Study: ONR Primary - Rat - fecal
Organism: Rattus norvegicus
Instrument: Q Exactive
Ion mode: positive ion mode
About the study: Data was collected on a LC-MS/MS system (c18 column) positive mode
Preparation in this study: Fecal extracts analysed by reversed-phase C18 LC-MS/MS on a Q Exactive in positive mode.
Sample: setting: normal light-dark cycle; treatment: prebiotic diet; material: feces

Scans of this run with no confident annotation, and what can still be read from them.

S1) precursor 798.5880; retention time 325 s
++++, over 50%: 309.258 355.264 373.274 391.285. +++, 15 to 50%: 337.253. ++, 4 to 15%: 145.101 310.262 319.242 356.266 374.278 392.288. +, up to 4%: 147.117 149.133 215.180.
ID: [2M+NH4]+ of C24H38O4; probably 12-Ketolithocholic acid, CC(CCC(=O)O)C1CCC2C3CCC4CC(O)CCC4(C)C3CC(=O)C12C or a near isomer. Class: Steroids and steroid derivatives. This ion alone may not settle the call.
Fragment ions: 145.101 = C11H13+; 309.258 = C23H33+; 319.242 = C24H31+; 337.253 = C24H33O+; 355.264 = C24H35O2+; 373.274 = C24H37O3+; 391.285 = C24H39O4+

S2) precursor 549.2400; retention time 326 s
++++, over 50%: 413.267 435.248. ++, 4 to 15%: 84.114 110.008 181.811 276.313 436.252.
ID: Ranked ion formulas (unconfirmed): C22H37N4O12+ (78% of fragment height). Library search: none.

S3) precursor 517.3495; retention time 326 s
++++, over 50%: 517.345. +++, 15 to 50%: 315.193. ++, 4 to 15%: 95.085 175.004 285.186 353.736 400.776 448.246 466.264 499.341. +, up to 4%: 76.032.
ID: Losses from the precursor: H2O to 499.341. By mass alone: 95.085 C7H11+. No confident formula. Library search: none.

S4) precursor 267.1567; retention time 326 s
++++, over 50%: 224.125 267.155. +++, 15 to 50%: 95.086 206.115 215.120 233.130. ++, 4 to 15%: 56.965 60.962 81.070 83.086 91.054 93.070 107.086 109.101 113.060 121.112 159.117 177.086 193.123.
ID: By mass alone: 113.060 C6H9O2+, 109.101 C8H13+, 95.086 C7H11+, 83.086 C6H11+, 81.070 C6H9+. No confident formula. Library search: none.

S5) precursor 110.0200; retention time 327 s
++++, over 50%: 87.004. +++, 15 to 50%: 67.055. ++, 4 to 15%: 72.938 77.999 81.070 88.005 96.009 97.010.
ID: No confident formula. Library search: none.

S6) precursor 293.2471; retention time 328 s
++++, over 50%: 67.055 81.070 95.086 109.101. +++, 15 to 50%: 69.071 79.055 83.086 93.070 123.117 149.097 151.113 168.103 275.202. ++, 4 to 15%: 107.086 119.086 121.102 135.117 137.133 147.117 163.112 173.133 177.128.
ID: Tentatively the lipid FA 18:3 methyl ester (C19H32O2, [M+H]+).
Fragment ions: 67.055 = C5H7+; 69.071 = C5H9+; 79.055 = C6H7+; 81.070 = C6H9+; 83.086 = C6H11+; 93.070 = C7H9+; 95.086 = C7H11+; 107.086 = C8H11+; 109.101 = C8H13+; 119.086 = C9H11+; 121.102 = C9H13+; 123.117 = C9H15+; 135.117 = C10H15+; 137.133 = C10H17+; 147.117 = C11H15+; 149.097 = C10H13O+; 151.113 = C10H15O+; 163.112 = C11H15O+; 177.128 = C12H17O+

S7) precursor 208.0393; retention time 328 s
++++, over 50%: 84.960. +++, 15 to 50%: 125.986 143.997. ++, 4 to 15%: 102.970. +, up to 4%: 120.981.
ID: Reads as calcium adduct ion (CaC7H10N3O2+).

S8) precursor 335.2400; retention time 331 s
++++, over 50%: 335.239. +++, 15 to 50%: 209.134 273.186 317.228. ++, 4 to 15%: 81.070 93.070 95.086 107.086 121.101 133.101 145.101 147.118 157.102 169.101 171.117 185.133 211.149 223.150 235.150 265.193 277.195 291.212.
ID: By mass alone: 147.118 C11H15+, 145.101 C11H13+, 133.101 C10H13+, 121.101 C9H13+, 107.086 C8H11+, 95.086 C7H11+, 93.070 C7H9+, 81.070 C6H9+. No confident formula. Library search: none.

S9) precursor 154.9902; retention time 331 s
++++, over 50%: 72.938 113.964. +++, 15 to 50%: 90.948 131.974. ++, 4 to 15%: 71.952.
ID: Reads as inorganic or metal-containing ion.

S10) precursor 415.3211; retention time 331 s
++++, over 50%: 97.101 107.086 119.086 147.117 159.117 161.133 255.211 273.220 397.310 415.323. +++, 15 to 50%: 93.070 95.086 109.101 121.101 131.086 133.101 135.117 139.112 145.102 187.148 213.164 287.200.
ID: [M+H-2H2O]+ of C27H46O5; probably trihydroxycholestanoic acid, CC(CCCC(C)C1CCC2C3C(O)CC4CC(O)CCC4(C)C3CC(O)C12C)C(=O)O or a near isomer. Class: Steroids and steroid derivatives.
Fragment ions: 93.070 = C7H9+; 95.086 = C7H11+; 97.101 = C7H13+; 107.086 = C8H11+; 109.101 = C8H13+; 119.086 = C9H11+; 121.101 = C9H13+; 131.086 = C10H11+; 133.101 = C10H13+; 135.117 = C10H15+; 139.112 = C9H15O+; 145.102 = C11H13+; 147.117 = C11H15+; 159.117 = C12H15+; 161.133 = C12H17+; 187.148 = C14H19+; 213.164 = C16H21+; 255.211 = C19H27+; 273.220 = C19H29O+; 287.200 = C19H27O2+; 397.310 = C27H41O2+ (loss of H2O); 415.323 = C27H43O3+ (precursor)
Chance of each structure for C27H46O5 [M+H-2H2O]+: 0.20 trihydroxycholestanoic acid, CC(CCCC(C)C1CCC2C3C(O)CC4CC(O)CCC4(C)C3CC(O)C12C)C(=O)O; 0.06 CC(CCCC(C)C1CC(O)C2C3C(O)CC4CC(O)CCC4(C)C3CCC12C)C(=O)O; 0.04 CCC1C(O)C2C(CC(O)C3(C)C(C(C)CC(C)C(=O)O)CCC23)C2(C)CCC(O)CC12; 0.70 not listed

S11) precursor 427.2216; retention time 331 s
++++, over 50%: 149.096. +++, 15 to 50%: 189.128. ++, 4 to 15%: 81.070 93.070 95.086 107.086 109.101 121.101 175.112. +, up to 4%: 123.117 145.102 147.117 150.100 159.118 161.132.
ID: By mass alone: 149.096 C10H13O+, 121.101 C9H13+, 109.101 C8H13+, 107.086 C8H11+, 95.086 C7H11+. Ranked ion formulas (unconfirmed): C24H31N2O5+ (91% of fragment height). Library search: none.

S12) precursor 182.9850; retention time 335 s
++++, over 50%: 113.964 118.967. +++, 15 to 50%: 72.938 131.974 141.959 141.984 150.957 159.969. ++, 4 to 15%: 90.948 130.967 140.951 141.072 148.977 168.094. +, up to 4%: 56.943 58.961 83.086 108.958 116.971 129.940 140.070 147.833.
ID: Reads as inorganic or metal-containing ion.

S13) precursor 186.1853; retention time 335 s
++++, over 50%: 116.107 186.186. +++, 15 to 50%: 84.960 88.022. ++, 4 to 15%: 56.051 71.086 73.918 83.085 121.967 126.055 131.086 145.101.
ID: Composition C11H24NO+; not identified further. This scan alone may not settle the call.

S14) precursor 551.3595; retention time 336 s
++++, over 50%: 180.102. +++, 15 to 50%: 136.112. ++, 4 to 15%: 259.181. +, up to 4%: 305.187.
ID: By mass alone: 136.112 C9H14N+. Ranked ion formulas (unconfirmed): C32H47N4O4+ (72% of fragment height). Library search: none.

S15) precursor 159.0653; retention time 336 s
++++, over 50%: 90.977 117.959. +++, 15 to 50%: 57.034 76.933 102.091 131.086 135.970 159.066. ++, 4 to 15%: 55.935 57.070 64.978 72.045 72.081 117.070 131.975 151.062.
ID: Ion formula probably C7H11O4+.

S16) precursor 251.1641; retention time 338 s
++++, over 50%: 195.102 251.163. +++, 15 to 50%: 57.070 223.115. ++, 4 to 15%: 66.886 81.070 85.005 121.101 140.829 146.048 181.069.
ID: Losses from the precursor: C4H8 to 195.102. By mass alone: 121.101 C9H13+, 81.070 C6H9+, 57.070 C4H9+. No confident formula. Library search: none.

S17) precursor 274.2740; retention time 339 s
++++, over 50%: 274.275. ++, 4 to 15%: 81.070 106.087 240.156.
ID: Composition C16H36NO2+; not identified further.
Fragment ions: 81.070 = C6H9+; 106.087 = C4H12NO2+; 274.275 = C16H36NO2+ (precursor)
Chance of each structure for C16H32O2 [M+NH4]+: 0.30 Methyl pentadecanoate, CCCCCCCCCCCCCCC(=O)OC; 0.70 not listed

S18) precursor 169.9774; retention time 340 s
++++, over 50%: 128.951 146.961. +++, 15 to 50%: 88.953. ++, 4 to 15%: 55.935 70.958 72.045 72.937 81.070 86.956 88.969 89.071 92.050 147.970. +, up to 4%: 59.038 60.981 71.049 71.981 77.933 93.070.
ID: Reads as inorganic or metal-containing ion.

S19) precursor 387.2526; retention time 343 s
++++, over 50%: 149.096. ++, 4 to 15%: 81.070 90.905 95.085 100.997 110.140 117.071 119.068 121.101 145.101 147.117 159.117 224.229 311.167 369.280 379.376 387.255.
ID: Ion formula probably C24H35O4+.
Fragment ions: 81.070 = C6H9+; 95.085 = C7H11+; 117.071 = C9H9+; 121.101 = C9H13+; 145.101 = C11H13+; 147.117 = C11H15+; 149.096 = C10H13O+; 159.117 = C12H15+; 387.255 = C24H35O4+ (precursor)
Chance of each structure for C24H34O4 [M+H]+: 0.08 COC1=CC2=CCC3C(CCC4(C)C3CCC4(OC(C)=O)C(C)=O)C2(C)CC1; 0.08 CC(=O)OC1CCC2(C)C(CCC3C4CC(C)=C(C(C)=O)C4(C)CC(=O)C32)C1; 0.04 CC(C=Cc1ccccc1)CC=CC(C)CC1(C)CC(C)C(CC(=O)O)OO1; 0.80 not listed

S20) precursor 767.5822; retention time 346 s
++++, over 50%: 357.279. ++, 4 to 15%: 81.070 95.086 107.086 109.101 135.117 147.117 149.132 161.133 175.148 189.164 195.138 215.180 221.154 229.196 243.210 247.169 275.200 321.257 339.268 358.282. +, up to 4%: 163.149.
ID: [M+H]+ of C48H78O7; a weak lead is CC(CCC(=O)OC1CCC2(C)C(CCC3C2CC(O)C2(C)C(C(C)CCC(=O)O)CCC32)C1)C1CCC2C3CCC4CC(O)CCC4(C)C3CC(O)C12C or something close to it. Class: Steroids and steroid derivatives.
Fragment ions: 81.070 = C6H9+; 95.086 = C7H11+; 107.086 = C8H11+; 109.101 = C8H13+; 135.117 = C10H15+; 147.117 = C11H15+; 149.132 = C11H17+; 161.133 = C12H17+; 175.148 = C13H19+; 189.164 = C14H21+; 195.138 = C12H19O2+; 215.180 = C16H23+; 221.154 = C14H21O2+; 229.196 = C17H25+; 243.210 = C18H27+; 247.169 = C16H23O2+; 275.200 = C18H27O2+; 321.257 = C24H33+; 339.268 = C24H35O+; 357.279 = C24H37O2+

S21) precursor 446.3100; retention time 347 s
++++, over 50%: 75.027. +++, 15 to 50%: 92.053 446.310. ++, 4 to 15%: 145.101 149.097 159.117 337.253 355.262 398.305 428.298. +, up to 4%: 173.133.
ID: Ion formula probably C27H44NO2S+.
Fragment ions: 75.027 = C3H7S+; 92.053 = C3H10NS+; 145.101 = C11H13+; 149.097 = C10H13O+; 159.117 = C12H15+; 337.253 = C24H33O+; 355.262 = C24H35O2+ (loss of C3H9NS); 398.305 = C26H40NO2+ (loss of CH4S); 428.298 = C27H42NOS+ (loss of H2O); 446.310 = C27H44NO2S+ (precursor)
Chance of each structure for C27H45NO3S [M+H-H2O]+: 0.14 CSCCNC(=O)CCC(C)C1CCC2C3C(=O)CC4CC(O)CCC4(C)C3CCC12C (in silico); 0.86 not listed

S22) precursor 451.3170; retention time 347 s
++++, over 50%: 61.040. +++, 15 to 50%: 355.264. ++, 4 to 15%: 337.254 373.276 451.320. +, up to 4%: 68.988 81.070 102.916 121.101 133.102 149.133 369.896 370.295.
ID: C25H43N2O5+; most likely C25H42N2O5 as [M+H]+. No structure assigned. This scan alone may not settle the call.
Fragment ions: 337.254 = C24H33O+; 355.264 = C24H35O2+ (loss of CH8N2O3); 451.320 = C25H43N2O5+ (precursor)
Chance of each structure for C25H42N2O5 [M+H]+: 0.12 CC(CCC(=O)O)C1CCC2C3C(O)CC4CC(NC(N)=O)CCC4(C)C3CC(O)C12C (in silico); 0.88 not listed
